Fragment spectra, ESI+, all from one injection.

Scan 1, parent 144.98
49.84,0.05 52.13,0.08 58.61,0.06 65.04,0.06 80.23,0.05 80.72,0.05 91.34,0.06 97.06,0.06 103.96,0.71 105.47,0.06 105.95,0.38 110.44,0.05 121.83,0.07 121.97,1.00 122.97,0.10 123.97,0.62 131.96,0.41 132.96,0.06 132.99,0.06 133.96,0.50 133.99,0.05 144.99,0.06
Best ion formula, uncertain: C5H2N2NaS+. The call may need more than this one scan. tR 456 s.

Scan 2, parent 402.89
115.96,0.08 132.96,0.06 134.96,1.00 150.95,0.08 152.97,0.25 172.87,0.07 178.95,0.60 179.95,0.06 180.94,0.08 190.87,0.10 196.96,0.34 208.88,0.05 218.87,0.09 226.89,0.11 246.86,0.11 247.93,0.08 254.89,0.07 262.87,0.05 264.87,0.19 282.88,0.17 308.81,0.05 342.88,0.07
Reads as inorganic or metal-containing ion. This scan alone may not settle the call. Confidence 0.72. tR 469 s.

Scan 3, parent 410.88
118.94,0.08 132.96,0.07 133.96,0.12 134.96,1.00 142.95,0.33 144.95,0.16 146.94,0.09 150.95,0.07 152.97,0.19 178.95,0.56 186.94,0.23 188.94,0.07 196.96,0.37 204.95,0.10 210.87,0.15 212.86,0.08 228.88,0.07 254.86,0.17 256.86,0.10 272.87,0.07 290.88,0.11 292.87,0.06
Reads as inorganic or metal-containing ion. This scan alone may not settle the call. Confidence 0.77. tR 476 s.

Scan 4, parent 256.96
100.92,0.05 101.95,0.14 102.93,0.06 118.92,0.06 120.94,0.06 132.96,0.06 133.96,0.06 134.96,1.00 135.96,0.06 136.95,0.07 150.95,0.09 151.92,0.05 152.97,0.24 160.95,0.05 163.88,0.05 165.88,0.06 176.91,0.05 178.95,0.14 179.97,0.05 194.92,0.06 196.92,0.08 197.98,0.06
Reads as inorganic or metal-containing ion. This scan alone may not settle the call. Confidence 0.78. tR 491 s.

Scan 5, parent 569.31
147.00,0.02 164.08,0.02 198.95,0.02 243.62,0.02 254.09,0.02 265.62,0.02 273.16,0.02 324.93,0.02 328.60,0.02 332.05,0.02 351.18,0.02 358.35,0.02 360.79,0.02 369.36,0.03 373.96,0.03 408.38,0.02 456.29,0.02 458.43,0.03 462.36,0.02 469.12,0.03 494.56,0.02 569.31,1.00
Best ion formula, uncertain: C24H50NaO13+. This ion alone may not settle the call. tR 566 s.

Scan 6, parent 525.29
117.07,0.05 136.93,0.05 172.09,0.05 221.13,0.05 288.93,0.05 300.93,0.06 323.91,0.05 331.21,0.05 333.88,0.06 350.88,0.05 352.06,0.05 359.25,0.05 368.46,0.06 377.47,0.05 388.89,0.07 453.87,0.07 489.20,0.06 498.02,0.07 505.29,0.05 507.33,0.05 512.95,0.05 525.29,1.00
Best ion formula, uncertain: C22H46NaO12+. This ion alone may not settle the call. tR 567 s.

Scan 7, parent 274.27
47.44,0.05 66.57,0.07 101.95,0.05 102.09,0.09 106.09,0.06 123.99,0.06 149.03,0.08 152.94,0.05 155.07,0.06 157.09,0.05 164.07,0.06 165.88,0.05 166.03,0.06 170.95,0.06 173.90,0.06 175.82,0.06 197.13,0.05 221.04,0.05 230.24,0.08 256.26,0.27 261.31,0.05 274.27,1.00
Best ion formula, uncertain: C16H36NO2+. This scan alone may not settle the call. tR 598 s.

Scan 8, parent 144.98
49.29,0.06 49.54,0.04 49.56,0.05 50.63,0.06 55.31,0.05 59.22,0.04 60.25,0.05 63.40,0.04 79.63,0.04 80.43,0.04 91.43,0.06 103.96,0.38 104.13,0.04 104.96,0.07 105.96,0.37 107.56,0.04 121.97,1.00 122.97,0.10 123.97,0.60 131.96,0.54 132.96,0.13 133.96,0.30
Best ion formula, uncertain: C5H2N2NaS+. The call may need more than this one scan. tR 627 s.

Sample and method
Acquired on: maXis
Study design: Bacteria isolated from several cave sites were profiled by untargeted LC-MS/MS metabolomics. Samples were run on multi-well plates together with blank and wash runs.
Run type: blank
Dataset: Cave Bacteria Metabolic Profiling
Keywords: Cave Bacteria
